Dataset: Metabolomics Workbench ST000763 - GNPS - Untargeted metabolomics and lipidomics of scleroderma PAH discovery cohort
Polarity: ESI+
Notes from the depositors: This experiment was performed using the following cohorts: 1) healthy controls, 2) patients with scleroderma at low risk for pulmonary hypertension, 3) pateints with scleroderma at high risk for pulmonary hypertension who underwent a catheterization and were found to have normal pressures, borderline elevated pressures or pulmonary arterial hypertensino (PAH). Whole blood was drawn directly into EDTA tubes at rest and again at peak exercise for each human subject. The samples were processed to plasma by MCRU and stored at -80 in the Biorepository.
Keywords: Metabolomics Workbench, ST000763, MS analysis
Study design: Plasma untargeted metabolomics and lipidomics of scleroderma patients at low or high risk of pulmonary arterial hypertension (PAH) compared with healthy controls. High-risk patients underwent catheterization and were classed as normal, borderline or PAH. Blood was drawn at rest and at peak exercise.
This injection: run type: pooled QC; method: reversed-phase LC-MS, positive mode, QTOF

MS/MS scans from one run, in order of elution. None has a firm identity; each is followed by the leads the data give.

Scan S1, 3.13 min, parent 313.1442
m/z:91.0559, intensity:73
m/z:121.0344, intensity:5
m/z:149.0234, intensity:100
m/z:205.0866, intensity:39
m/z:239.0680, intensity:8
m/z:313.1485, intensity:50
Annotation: Likely Benzyl butyl phthalate, CCCCOC(=O)c1ccccc1C(=O)OCc1ccccc1 or a close isomer (C19H20O4, [M+H]+). Likely class: Benzene and substituted derivatives. This scan alone may not settle the call. (p = 0.79).
Peak formulas, by exact mass: 205.0866 C12H13O3+ loss of C7H8O; 149.0234 C8H5O3+ loss of C11H16O
Chance of each structure for C19H20O4 [M+H]+: Benzyl butyl phthalate, CCCCOC(=O)c1ccccc1C(=O)OCc1ccccc1, p=0.79; none of these, p=0.21

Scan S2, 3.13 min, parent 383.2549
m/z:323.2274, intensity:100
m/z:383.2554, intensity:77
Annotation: Composition C20H40KO4+; not identified further. This ion alone may not settle the call. Much of the strong signal is not assigned to this ion.

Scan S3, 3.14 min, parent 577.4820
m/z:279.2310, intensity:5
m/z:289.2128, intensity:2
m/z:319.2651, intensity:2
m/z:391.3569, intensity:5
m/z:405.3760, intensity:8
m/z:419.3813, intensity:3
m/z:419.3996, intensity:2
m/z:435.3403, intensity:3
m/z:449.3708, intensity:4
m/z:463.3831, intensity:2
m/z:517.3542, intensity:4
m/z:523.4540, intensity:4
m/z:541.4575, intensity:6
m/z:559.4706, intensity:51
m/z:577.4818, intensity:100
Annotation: Tentative composition C36H65O5+. (p = 0.56).
Peak formulas, by exact mass: 577.4818 precursor; 559.4706 C36H63O4+ loss of H2O; 523.4540 C36H59O2+ loss of 3 H2O; 405.3760 C27H49O2+ loss of C9H16O3; 391.3569 C26H47O2+ loss of C10H18O3; 319.2651 C21H35O2+; 279.2310 C18H31O2+
